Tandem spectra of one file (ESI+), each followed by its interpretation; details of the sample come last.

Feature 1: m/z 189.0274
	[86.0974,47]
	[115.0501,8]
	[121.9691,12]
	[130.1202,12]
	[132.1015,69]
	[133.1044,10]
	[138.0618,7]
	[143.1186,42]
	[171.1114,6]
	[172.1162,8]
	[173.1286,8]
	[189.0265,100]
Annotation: Composition C7H6N2NaO3+; not identified further. This ion alone may not settle the call. Some main peaks are unassigned, so the spectrum may be mixed. Retention time: 1.1 min.

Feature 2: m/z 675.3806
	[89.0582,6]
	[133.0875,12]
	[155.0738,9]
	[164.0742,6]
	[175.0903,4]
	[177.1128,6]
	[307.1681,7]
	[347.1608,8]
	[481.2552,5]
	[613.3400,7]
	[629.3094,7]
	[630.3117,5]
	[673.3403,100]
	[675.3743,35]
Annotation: Tentative composition C30H59O16+. This ion alone may not settle the call. Some main peaks are unassigned, so the spectrum may be mixed. Retention time: 3.0 min.

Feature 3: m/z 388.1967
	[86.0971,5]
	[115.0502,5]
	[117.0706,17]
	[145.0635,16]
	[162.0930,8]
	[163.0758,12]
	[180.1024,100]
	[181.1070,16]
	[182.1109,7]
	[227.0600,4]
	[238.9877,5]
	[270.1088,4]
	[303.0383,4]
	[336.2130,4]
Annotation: Fragments with one fitting formula: 117.0706 C9H9+, 115.0502 C4H7N2O2+. No formula scored well. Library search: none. Retention time: 0.9 min.

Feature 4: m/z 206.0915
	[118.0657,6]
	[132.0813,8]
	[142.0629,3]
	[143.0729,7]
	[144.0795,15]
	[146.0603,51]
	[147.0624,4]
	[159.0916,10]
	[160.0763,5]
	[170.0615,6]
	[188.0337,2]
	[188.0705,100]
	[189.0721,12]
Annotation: Tentative composition C10H12N3O2+. A better scan would help confirm this. Some main peaks are unassigned, so the spectrum may be mixed. Retention time: 1.7 min.

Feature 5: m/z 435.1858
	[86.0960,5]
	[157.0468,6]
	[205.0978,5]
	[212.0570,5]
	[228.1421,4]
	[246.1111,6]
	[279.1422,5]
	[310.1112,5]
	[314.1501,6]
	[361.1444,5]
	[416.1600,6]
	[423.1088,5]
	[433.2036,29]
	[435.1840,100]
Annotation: Fragments with one fitting formula: 86.0960 C5H12N+. Often a marker: 86.0960 (leucine or isoleucine immonium); isomers are possible. No formula scored well. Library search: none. Retention time: 2.4 min.

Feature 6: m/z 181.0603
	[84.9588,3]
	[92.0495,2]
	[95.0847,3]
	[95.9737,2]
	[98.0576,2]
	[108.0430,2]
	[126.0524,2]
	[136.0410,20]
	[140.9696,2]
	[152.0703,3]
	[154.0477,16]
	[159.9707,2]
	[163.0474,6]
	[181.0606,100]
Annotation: Composition C8H9N2O3+; not identified further. A better scan would help confirm this. Retention time: 2.2 min.

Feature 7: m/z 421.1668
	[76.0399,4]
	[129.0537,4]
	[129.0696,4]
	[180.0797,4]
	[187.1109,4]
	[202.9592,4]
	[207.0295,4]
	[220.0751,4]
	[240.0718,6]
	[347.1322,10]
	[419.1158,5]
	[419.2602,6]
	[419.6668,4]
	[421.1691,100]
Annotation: Fragments with one fitting formula: 129.0696 C10H9+, 76.0399 C2H6NO2+. No formula scored well. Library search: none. Retention time: 2.1 min.

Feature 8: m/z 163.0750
	[105.0318,5]
	[115.0578,8]
	[117.0691,100] C9H9+ (CH2O2 lost)
	[120.0836,8]
	[121.0628,8]
	[127.9757,7]
	[144.0762,5]
	[145.0659,52]
	[146.0678,10]
	[155.0578,7]
	[156.0620,5]
	[163.0768,47] C10H11O2+ precursor
Annotation: Composition C10H11O2+; not identified further. A better scan would help confirm this. Confidence 0.94. Retention time: 0.8 min.

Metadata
Species: Homo sapiens
MS platform: maXis impact HD
Sample: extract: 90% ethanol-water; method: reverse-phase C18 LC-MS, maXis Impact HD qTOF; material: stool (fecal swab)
Dataset: American Gut Phase 1 - Metabolomics
Repository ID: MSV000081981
